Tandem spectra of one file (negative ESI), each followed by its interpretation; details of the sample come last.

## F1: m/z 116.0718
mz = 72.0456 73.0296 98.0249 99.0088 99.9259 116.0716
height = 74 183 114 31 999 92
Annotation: C5H10NO2-; most likely C5H11NO2 as [M-H]-. No structure assigned. Some main peaks are unassigned, so the spectrum may be mixed. The spectrum may be mixed. Eluted at 521 s. CE 57.

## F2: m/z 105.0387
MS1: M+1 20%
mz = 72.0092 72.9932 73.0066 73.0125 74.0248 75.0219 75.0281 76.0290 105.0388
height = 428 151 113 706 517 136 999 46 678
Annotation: The ion is C3H6NO3-. The selected precursor is its M+1 isotope peak. Eluted at 516 s. CE 57.

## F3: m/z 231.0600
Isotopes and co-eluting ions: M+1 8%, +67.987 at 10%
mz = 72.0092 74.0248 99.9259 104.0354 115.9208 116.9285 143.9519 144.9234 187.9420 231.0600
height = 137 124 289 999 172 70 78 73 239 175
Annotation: Formula: undetermined. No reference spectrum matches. Eluted at 515 s. CE 57.

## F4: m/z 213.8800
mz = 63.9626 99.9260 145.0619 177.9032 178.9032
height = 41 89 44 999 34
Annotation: Reads as inorganic or metal-containing ion. Eluted at 510 s. CE 57.

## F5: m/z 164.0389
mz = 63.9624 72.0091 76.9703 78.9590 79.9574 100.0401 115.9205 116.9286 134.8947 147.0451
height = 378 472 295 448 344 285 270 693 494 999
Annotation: The ion is C5H10NO3S-. Some main peaks are unassigned, so the spectrum may be mixed. The spectrum may be mixed. Eluted at 509 s. CE 57.

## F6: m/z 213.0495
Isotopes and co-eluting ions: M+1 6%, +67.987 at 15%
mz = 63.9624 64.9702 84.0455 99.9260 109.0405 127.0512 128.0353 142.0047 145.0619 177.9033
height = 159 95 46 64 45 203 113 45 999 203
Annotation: [M-H+HCOONa]- of C5H10N2O3, probably Glutamine, NC(=O)CCC(N)C(=O)O. Another ion of the same compound would help confirm this. Eluted at 511 s. CE 57.
Peak formulas, by exact mass: 84.0455 = C4H6NO- | 109.0405 = C5H5N2O- | 127.0512 = C5H7N2O2- from *C(=O)C(N)CCC(N)=O | 128.0353 = C5H6NO3- (CH4NNaO2 lost) | 145.0619 = C5H9N2O3- (CHNaO2 lost)

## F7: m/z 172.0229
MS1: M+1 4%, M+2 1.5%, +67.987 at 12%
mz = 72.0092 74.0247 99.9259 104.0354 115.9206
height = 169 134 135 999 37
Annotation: [M-H+HCOONa]- of C3H7NO3, probably SERINE, NC(CO)C(=O)O. Another ion of the same compound would help confirm this. Eluted at 521 s. CE 57.
Peak formulas, by exact mass: 72.0092 = C2H2NO2- | 74.0247 = C2H4NO2- glycinate | 104.0354 = C3H6NO3- (CHNaO2 lost)

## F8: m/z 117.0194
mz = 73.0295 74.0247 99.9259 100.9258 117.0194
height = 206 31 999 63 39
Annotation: Ion formula probably C4H5O4-. A better scan would help confirm this. The spectrum may be mixed. Eluted at 518 s. CE 57.

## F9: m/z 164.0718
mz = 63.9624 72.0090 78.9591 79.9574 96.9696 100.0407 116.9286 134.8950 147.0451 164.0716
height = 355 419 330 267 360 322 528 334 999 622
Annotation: Ion formula probably C9H10NO2-. The call may need more than this one scan. Some main peaks are unassigned, so the spectrum may be mixed. The spectrum may be mixed. Eluted at 509 s. CE 57.

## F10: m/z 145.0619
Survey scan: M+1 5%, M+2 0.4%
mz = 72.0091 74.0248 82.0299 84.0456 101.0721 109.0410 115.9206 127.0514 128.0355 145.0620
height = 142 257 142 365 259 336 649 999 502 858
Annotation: [M-H]- of C5H10N2O3, probably Glutamine, NC(=O)CCC(N)C(=O)O. Class: Carboxylic acids and derivatives. Eluted at 514 s. CE 57.
Peak formulas, by exact mass: 72.0091 = C2H2NO2- (C3H7NO lost) | 74.0248 = C2H4NO2- glycinate | 82.0299 = C4H4NO- (CH5NO2 lost) | 84.0456 = C4H6NO- (CH3NO2 lost) | 101.0721 = C4H9N2O- (CO2 lost) | 109.0410 = C5H5N2O- (2 H2O lost) | 127.0514 = C5H7N2O2- (H2O lost) | 128.0355 = C5H6NO3- (NH3 lost) | 145.0620 = precursor
Structure candidates for C5H10N2O3 [M-H]-, most likely first: Glutamine, NC(=O)CCC(N)C(=O)O (78%) | 4,4-diamino-5-oxopentanoic acid, NC(N)(C=O)CCC(=O)O (4%) | 2,4-diamino-5-oxopentanoic acid, NC(C=O)CC(N)C(=O)O (4%) | not listed (14%)

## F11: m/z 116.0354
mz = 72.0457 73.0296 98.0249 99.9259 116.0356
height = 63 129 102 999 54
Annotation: The ion is C4H6NO3-. Some main peaks are unassigned, so the spectrum may be mixed. The spectrum may be mixed. Eluted at 520 s. CE 57.

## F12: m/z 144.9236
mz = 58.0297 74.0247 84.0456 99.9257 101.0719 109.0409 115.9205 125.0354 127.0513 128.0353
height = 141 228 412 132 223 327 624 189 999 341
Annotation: Reads as metal adduct ion. A better scan would help confirm this. The spectrum may be mixed. Eluted at 512 s. CE 57.

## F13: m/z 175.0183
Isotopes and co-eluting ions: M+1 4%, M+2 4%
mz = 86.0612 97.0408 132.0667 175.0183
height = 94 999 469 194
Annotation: C5H7N2O3S-; most likely C5H8N2O3S as [M-H]-. No structure assigned. Eluted at 515 s. CE 57.
Peak formulas, by exact mass: 97.0408 = C4H5N2O- (CH2O2S lost) | 175.0183 = precursor
Structure candidates for C5H8N2O3S [M-H]-, most likely first: N=CC(=O)NC(CS)C(=O)O (in silico) (17%) | not listed (83%)

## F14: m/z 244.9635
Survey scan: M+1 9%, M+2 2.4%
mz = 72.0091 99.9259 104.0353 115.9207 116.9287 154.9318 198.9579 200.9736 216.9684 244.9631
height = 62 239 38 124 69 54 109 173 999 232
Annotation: Reads as inorganic or metal-containing ion. Eluted at 519 s. CE 57.

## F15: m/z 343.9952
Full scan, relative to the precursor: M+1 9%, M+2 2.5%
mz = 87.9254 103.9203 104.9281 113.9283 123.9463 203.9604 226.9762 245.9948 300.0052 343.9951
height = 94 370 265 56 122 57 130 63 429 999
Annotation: Reads as inorganic or metal-containing ion. Eluted at 515 s. CE 57.

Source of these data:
Source given for the study: Eggerthella lenta
MS platform: Thermo Q Exactive HF hybrid Orbitrap
Sample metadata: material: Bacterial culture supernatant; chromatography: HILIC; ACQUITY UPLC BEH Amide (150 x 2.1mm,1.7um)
Data set: Time course 3: Growth of Eggerthella lenta in defined media with some samples receiving 13C6 stable isotope labeled arginine (intracellular samples)
Accession: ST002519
